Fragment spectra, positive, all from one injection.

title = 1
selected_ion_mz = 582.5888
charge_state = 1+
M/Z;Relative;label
281.294;14;C18H37N2+
282.277;100;C18H36NO+
299.304;4;
Assignment: Ion formula probably C36H76N3O2+. Estimated probability 0.51. tR 15.8 min. Energy setting: 44.
Candidates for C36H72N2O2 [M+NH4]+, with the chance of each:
N-[2-(hexadecanoylamino)ethyl]octadecanamide, CCCCCCCCCCCCCCCCCC(=O)NCCNC(=O)CCCCCCCCCCCCCCC 43%
other 57%

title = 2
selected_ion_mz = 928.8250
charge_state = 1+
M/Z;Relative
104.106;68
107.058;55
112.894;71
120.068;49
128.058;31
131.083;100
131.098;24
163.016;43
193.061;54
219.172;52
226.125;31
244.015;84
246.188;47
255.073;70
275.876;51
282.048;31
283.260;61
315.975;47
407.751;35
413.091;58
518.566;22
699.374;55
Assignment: Composition C59H110NO6+; not identified further. A better scan would help confirm this. Some main peaks are unassigned, so the spectrum may be mixed. tR 16.2 min. Energy setting: 72.

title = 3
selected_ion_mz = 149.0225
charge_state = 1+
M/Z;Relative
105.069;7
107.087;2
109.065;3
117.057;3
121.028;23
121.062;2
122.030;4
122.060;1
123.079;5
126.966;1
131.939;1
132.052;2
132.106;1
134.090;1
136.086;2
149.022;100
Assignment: Ion formula probably C8H5O3+. tR 15.8 min. Energy setting: 9.

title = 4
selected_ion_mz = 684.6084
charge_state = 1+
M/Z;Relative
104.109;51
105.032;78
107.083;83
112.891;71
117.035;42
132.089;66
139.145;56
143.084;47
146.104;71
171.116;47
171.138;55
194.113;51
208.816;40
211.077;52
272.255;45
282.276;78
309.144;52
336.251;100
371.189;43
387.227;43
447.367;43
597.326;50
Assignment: Ion formula probably C41H82NO6+. A better scan would help confirm this. tR 15.8 min. Energy setting: 52.3.

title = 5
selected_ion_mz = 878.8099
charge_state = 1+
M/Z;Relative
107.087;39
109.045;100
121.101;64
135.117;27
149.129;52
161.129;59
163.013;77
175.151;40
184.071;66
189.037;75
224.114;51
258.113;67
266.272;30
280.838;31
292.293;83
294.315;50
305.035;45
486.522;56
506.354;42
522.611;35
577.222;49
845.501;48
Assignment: Fragments with one fitting formula: 135.117 C10H15+, 121.101 C9H13+. tR 16.2 min. Energy setting: 68.

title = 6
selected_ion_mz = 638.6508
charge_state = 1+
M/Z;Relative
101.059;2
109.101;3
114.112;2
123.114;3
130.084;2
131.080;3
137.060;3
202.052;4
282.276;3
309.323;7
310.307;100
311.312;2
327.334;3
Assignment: Tentative formulas, best first: C40H84N3O2+ (71% of fragment height). tR 16.1 min. Energy setting: 49.

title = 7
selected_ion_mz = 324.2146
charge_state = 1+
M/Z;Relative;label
102.090;4;
110.066;4;
111.044;8;C6H7O2+
113.057;11;
114.056;4;
128.106;4;
135.117;4;
136.074;4;
141.042;8;
145.016;6;
148.933;5;
149.022;100;C8H5O3+
149.069;8;
149.133;5;
150.027;6;
155.069;5;C8H11O3+
186.065;4;
189.158;6;
211.082;4;
279.189;5;
295.236;6;
309.181;10;
Assignment: Ion formula probably C18H30NO4+. Class: Benzene and substituted derivatives. Estimated probability 0.63. tR 15.8 min. Energy setting: 23.

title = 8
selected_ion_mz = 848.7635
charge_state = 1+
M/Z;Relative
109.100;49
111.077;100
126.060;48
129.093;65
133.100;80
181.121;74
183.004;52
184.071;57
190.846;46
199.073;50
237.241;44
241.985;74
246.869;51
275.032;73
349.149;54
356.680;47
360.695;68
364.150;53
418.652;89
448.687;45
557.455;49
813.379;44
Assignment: Fragments with one fitting formula: 133.100 C10H13+, 109.100 C8H13+. tR 15.8 min. Energy setting: 65.

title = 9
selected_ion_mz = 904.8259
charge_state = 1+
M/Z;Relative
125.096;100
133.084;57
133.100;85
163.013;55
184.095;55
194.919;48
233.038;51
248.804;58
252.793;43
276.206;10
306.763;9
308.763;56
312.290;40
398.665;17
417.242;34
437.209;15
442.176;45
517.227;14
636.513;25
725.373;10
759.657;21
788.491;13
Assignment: Ion formula probably C57H110NO6+. tR 16.2 min. Energy setting: 70.

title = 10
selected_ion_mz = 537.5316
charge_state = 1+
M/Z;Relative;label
254.244;3;
281.292;8;C18H37N2+
282.277;100;C18H36NO+
283.282;9;
Assignment: Tentatively N-[2-(hexadecanoylamino)ethyl]hexadecanamide, CCCCCCCCCCCCCCCC(=O)NCCNC(=O)CCCCCCCCCCCCCCC or a related isomer (C34H68N2O2, [M+H]+). Class: Fatty Acyls. Estimated probability 0.66. tR 16.1 min. Energy setting: 41.
Candidates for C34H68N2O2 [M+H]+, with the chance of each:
N-[2-(hexadecanoylamino)ethyl]hexadecanamide, CCCCCCCCCCCCCCCC(=O)NCCNC(=O)CCCCCCCCCCCCCCC 66%
other 34%

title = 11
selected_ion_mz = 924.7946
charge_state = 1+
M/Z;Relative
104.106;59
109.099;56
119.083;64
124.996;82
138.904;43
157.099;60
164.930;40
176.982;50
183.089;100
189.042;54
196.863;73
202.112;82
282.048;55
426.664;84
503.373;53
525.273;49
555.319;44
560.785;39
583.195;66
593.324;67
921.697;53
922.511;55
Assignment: Ion formula probably C59H106NO6+. A better scan would help confirm this. Some main peaks are unassigned, so the spectrum may be mixed. tR 15.9 min. Energy setting: 72.

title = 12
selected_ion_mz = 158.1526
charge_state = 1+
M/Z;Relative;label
100.077;3;
102.090;41;C5H12NO+ (loss of C4H8)
103.089;3;
116.993;2;
125.096;3;
126.087;2;
131.047;1;
143.071;4;
158.152;100;C9H20NO+ precursor
Assignment: Likely formula C9H19NO ([M+H]+, ion C9H20NO+). A better scan would help confirm this. Estimated probability 0.90. tR 16.2 min. Energy setting: 10.

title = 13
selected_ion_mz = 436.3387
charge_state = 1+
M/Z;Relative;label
107.083;5;
109.062;3;
111.040;3;
114.088;3;
121.030;3;
129.101;3;
149.022;100;C8H5O3+
150.024;20;
170.151;4;
175.074;3;
177.126;3;
190.846;9;
194.841;5;
221.128;6;
240.076;4;
247.093;6;
262.845;4;
303.047;3;
305.113;4;
377.204;2;
389.120;2;
434.431;5;
Assignment: Ion formula probably C26H46NO4+. Class: Benzene and substituted derivatives. Estimated probability 0.66. tR 16.0 min. Energy setting: 32.

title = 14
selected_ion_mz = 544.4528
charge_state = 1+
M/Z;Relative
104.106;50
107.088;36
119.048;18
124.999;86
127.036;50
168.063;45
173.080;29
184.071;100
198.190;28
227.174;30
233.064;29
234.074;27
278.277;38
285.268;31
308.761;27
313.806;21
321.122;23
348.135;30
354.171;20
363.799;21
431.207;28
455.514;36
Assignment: Fragments with one fitting formula: 104.106 C5H14NO+. tR 16.1 min. Energy setting: 41.

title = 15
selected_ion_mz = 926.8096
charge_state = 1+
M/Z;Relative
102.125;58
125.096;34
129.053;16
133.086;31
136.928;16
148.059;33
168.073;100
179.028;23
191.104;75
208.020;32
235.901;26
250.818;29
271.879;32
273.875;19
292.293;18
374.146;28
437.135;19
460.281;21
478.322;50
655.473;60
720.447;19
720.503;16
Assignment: Ion formula probably C59H108NO6+. A better scan would help confirm this. Some main peaks are unassigned, so the spectrum may be mixed. tR 16.2 min. Energy setting: 72.

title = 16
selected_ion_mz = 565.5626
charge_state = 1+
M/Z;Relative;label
251.096;3;
281.289;9;
282.277;100;C18H36NO+
283.280;5;
309.319;11;
310.307;90;C20H40NO+
311.311;9;
Assignment: Ion formula probably C36H73N2O2+. This spectrum alone may not be enough to confirm it. Estimated probability 0.83. tR 16.1 min. Energy setting: 43.
Candidates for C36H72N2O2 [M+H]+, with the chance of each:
N-[2-(hexadecanoylamino)ethyl]octadecanamide, CCCCCCCCCCCCCCCCCC(=O)NCCNC(=O)CCCCCCCCCCCCCCC 11%
CCCCCCCCCCCCCCCC(=O)NCCN(CC)C(=O)CCCCCCCCCCCCCCC (in silico) 5%
other 84%

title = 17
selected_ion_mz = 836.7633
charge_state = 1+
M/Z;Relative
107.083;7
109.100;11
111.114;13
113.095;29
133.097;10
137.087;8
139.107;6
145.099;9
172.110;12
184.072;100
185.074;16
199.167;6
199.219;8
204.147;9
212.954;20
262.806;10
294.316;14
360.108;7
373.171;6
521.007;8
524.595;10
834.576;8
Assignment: Fragments with one fitting formula: 145.099 C11H13+, 109.100 C8H13+. tR 16.3 min. Energy setting: 64.

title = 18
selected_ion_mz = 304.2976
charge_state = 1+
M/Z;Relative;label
107.085;4;C8H11+
109.100;9;C8H13+
111.114;10;
114.051;4;
133.060;8;
135.113;7;
138.052;5;
138.905;7;
143.081;8;
163.151;5;
167.150;4;
175.111;7;
180.970;4;
188.823;9;
212.203;8;
212.235;98;C14H30N+ (loss of C7H8)
213.242;5;
224.030;6;
257.075;7;
259.117;4;
271.079;8;
304.298;100;C21H38N+ precursor
Assignment: Tentatively Benzododecinium, CCCCCCCCCCCC[N+](C)(C)Cc1ccccc1 or a related isomer (C21H38N, [M]+). Class: Benzene and substituted derivatives. Estimated probability 0.61. tR 16.0 min. Energy setting: 22.
Candidates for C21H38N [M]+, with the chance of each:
Benzododecinium, CCCCCCCCCCCC[N+](C)(C)Cc1ccccc1 61%
other 39%

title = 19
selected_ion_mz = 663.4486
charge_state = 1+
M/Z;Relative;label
112.081;15;
126.002;9;
147.117;15;
151.036;8;
184.075;10;
187.145;9;
209.133;9;
251.050;9;
278.283;11;
280.261;9;
292.299;10;
307.105;20;
327.074;64;C18H16O4P+
328.074;9;
357.146;13;
363.154;8;
383.137;100;C22H24O4P+
411.173;12;
433.125;16;
439.198;74;
468.667;8;
495.260;56;C30H40O4P+
Assignment: Composition C42H64O4P+; not identified further. A better scan would help confirm this. Estimated probability 0.97. tR 16.1 min. Energy setting: 51.
Candidates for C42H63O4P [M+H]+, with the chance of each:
Tris(2,4-di-tert-butylphenyl)phosphate, CC(C)(C)c1ccc(OP(=O)(Oc2ccc(C(C)(C)C)cc2C(C)(C)C)Oc2ccc(C(C)(C)C)cc2C(C)(C)C)c(C(C)(C)C)c1 19%
other 81%

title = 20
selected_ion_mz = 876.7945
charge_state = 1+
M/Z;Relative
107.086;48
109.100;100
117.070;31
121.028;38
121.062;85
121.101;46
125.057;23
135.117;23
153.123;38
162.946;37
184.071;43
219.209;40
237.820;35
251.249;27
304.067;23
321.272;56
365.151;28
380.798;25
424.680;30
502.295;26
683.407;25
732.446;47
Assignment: Fragments with one fitting formula: 135.117 C10H15+, 121.101 C9H13+, 117.070 C9H9+, 109.100 C8H13+. tR 16.2 min. Energy setting: 68.

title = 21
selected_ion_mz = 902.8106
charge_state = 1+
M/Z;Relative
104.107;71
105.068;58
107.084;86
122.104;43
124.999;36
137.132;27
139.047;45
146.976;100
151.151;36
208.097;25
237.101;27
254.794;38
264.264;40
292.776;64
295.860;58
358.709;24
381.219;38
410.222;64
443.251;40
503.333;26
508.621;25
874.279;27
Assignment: Composition C57H108NO6+; not identified further. A better scan would help confirm this. Some main peaks are unassigned, so the spectrum may be mixed. tR 16.2 min. Energy setting: 70.

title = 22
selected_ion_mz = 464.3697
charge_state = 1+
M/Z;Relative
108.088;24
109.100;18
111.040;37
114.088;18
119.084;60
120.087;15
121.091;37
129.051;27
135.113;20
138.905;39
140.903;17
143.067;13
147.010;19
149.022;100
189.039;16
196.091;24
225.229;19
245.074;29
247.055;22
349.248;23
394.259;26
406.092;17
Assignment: Ion formula probably C28H50NO4+. Some main peaks are unassigned, so the spectrum may be mixed. tR 16.2 min. Energy setting: 35.

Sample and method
Organism: Homo sapiens
MS platform: Agilent 6550 QTOF
Method: RPLC positive mode
Material: follicular fluid
Sample: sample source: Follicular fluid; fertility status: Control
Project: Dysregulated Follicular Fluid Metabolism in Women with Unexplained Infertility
